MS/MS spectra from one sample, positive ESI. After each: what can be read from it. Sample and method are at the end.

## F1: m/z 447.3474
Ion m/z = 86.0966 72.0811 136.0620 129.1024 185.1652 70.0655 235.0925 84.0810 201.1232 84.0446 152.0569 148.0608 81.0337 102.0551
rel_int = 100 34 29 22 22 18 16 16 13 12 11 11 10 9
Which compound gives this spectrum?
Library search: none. No formula scored well. By mass alone: 86.0966 C5H12N+, 72.0811 C4H10N+, 70.0655 C4H8N+. RT = 42 s

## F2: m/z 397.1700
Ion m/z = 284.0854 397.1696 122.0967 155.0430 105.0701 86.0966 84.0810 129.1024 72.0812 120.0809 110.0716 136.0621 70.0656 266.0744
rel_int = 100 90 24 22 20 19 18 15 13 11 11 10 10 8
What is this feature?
Ion formula probably C15H26N4NaO7+. RT = 45 s

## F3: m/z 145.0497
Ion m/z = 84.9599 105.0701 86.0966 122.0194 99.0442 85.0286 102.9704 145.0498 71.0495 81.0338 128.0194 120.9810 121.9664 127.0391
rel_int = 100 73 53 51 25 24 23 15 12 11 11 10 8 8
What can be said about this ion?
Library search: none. No formula scored well. Precursor loses CH2O2 to 99.0442, C2H4O2 to 85.0286, CH2O2 + H2O to 81.0338, C2H2O3 to 71.0495. By mass alone: 85.0286 C4H5O2+, 81.0338 C5H5O+, 71.0495 C4H7O+. RT = 44 s

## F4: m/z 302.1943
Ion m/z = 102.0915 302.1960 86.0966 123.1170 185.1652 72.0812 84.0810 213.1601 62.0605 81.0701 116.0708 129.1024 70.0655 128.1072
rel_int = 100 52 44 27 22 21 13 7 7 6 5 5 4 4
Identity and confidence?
C15H28NO5+; most likely C15H27NO5 as [M+H]+. No structure assigned. RT = 45 s.
Chance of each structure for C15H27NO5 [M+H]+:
- CC1(C)CC(OC(=O)CCC(=O)O)CC(C)(C)N1CCO, p=18%
- CCON1C(C)(C)CC(OC(=O)CCC(=O)O)CC1(C)C, p=5%
- something else, p=77%

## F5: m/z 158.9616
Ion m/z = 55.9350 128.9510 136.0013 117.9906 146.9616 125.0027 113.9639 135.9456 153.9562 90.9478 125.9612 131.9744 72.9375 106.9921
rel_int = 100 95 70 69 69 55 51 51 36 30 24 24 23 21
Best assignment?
Reads as inorganic or metal-containing ion. RT = 45 s

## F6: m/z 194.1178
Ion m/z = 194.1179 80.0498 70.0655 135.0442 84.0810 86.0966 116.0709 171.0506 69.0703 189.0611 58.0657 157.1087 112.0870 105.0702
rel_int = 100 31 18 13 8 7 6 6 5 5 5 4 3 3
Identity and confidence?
Tentatively 6-pyridin-1-ium-1-ylhexanoic acid, O=C(O)CCCCC[n+]1ccccc1 (C11H16NO2, [M]+). RT = 44 s.
Chance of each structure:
- 6-pyridin-1-ium-1-ylhexanoic acid, O=C(O)CCCCC[n+]1ccccc1 as [M]+, p=65%
- 3,4-Methylenedioxy-N-methylamphetamine (MDMA), CNC(C)Cc1ccc2c(c1)OCO2 as [M+H]+, p=3%
- something else, p=32%

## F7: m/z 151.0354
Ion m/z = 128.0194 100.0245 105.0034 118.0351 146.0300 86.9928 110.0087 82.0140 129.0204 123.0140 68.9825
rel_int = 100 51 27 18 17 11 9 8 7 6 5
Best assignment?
Likely magnesium adduct ion: MgC5H7N2O2+. RT = 42 s

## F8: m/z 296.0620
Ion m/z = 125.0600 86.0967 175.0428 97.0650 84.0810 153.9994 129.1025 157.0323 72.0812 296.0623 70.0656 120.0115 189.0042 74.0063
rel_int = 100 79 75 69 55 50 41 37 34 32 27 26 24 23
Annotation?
Ion formula probably C10H18NO5S2+. RT = 44 s

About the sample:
Source given for the study: environmental samples
Mass spectrometer: Q Exactive
Preparation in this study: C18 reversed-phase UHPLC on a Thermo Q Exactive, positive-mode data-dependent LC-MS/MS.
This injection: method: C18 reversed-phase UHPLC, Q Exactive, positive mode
Study: EMP 500 Metabolomics
MassIVE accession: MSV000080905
